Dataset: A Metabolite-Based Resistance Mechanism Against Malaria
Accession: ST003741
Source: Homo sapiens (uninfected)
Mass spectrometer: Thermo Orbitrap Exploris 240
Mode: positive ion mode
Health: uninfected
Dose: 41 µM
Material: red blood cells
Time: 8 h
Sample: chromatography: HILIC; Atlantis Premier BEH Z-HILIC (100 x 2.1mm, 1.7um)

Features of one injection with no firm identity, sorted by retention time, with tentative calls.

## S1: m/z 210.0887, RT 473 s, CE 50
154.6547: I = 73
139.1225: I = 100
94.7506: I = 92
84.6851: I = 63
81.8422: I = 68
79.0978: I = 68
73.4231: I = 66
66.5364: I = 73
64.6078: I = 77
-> Best ion formula, uncertain: C9H17KNO2+. This ion alone may not settle the call. Some main peaks are unassigned, so the spectrum may be mixed. The spectrum may be mixed.

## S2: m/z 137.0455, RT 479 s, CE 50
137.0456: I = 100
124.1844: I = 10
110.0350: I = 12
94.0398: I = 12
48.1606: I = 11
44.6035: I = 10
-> The ion is C5H5N4O+. This scan alone may not settle the call.

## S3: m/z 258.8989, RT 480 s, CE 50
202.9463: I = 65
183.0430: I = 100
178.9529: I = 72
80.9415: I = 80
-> Likely inorganic or metal-containing ion. (p = 0.65)

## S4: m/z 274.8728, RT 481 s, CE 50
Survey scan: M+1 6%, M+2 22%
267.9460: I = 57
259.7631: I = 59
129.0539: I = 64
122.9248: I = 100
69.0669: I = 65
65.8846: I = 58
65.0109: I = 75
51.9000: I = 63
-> Likely inorganic or metal-containing ion. (p = 0.65)

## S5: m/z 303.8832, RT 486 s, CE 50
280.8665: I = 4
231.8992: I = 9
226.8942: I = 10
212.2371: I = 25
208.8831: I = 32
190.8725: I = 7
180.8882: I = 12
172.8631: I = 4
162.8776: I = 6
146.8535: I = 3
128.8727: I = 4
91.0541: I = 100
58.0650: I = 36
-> Small ions: 91.0541 C7H7+, 58.0650 C3H8N+. Often a marker: 91.0541 (benzyl or tropylium); isomers are possible. The spectrum may be mixed.

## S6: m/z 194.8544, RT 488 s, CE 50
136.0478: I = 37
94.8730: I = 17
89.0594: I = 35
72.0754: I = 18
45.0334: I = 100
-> Unknown. The spectrum may be mixed.

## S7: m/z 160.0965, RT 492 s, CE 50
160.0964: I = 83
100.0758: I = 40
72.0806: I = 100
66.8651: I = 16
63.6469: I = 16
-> Ion C7H14NO3+, likely [M+H]+ of C7H13NO3; structure open. Likely class: Carboxylic acids and derivatives. (p = 0.87) The spectrum may be mixed.
Fragment ions: m/z 160.0964 C7H14NO3+ (precursor) | m/z 100.0758 C5H10NO+ (loss of C2H4O2) | m/z 72.0806 C4H10N+ (loss of C3H4O3)

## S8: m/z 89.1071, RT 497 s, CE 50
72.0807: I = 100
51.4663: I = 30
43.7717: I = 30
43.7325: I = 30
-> The ion is C4H13N2+. Likely class: Organonitrogen compounds. This scan alone may not settle the call. (p = 0.98) The spectrum may be mixed.
Possible structures for C4H12N2 [M+H]+ (probability): 0.13 Putrescine, NCCCCN | 0.04 1,1-Dimethylethylenediamine, CN(C)CCN | 0.03 N-Ethylethylenediamine, CCNCCN | 0.80 something else
Fragment ions: m/z 72.0807 C4H10N+ (loss of NH3)

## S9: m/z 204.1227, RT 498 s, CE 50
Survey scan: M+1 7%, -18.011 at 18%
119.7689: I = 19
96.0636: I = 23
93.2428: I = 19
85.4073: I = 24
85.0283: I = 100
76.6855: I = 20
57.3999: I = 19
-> The ion is C9H18NO4+. This scan alone may not settle the call. Some main peaks are unassigned, so the spectrum may be mixed.

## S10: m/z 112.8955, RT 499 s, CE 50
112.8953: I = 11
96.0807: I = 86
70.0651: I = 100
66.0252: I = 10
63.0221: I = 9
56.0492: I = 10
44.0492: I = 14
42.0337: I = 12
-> Unassigned. The spectrum may be mixed.

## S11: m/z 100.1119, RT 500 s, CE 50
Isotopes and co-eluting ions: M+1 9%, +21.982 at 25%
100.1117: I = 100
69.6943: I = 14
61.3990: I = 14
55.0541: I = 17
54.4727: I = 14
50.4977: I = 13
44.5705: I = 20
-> The ion is C6H14N+. This scan alone may not settle the call.

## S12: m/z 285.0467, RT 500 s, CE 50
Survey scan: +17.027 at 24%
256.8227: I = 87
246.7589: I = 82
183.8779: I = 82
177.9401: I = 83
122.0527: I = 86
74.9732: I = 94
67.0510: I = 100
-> Likely inorganic or metal-containing ion. (p = 0.65)

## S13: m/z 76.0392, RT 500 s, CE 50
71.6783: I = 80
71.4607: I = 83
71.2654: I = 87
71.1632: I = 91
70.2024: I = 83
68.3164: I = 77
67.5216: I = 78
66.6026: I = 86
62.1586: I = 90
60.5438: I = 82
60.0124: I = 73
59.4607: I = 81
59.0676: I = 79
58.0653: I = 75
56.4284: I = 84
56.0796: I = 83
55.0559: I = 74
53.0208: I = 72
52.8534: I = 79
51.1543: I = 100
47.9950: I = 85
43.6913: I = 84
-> Best ion formula, uncertain: C2H6NO2+. Some main peaks are unassigned, so the spectrum may be mixed.

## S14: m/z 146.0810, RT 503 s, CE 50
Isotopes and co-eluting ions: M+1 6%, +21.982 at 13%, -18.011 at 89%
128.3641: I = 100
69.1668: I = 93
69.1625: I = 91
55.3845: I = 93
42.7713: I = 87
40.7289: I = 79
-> The ion is C6H12NO3+. This scan alone may not settle the call. Some main peaks are unassigned, so the spectrum may be mixed.

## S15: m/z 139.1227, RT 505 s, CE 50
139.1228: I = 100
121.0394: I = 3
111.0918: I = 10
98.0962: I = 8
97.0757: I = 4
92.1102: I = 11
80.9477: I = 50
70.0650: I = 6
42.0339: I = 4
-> Best ion formula, uncertain: C8H15N2+. The spectrum may be mixed.

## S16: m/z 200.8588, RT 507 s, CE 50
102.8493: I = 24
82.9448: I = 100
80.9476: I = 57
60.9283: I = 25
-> Likely inorganic or metal-containing ion. (p = 0.65)

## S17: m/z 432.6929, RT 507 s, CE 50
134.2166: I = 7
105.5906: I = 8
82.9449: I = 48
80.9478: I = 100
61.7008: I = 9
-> Likely inorganic or metal-containing ion. This scan alone may not settle the call. (p = 0.78)

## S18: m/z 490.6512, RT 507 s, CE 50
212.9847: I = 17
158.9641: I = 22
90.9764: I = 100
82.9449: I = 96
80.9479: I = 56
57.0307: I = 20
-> Likely inorganic or metal-containing ion. (p = 0.80)

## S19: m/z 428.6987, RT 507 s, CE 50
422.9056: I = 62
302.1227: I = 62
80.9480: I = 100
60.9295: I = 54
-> Likely inorganic or metal-containing ion. (p = 0.65)

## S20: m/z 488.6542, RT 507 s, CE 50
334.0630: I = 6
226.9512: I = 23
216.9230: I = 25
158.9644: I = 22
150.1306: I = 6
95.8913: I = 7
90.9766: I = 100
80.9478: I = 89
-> Likely inorganic or metal-containing ion. (p = 0.80) The spectrum may be mixed.

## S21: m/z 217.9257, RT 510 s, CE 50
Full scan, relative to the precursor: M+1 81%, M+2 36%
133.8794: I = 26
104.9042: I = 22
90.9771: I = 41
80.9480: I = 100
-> Likely inorganic or metal-containing ion. (p = 0.65)

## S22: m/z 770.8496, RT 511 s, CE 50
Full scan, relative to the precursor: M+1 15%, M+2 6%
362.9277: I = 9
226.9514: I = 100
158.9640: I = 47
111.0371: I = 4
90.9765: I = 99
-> Probably not a sample metabolite as such: salt cluster ion, C11H7O18F6Na10+. This scan alone may not settle the call. (p = 0.88)
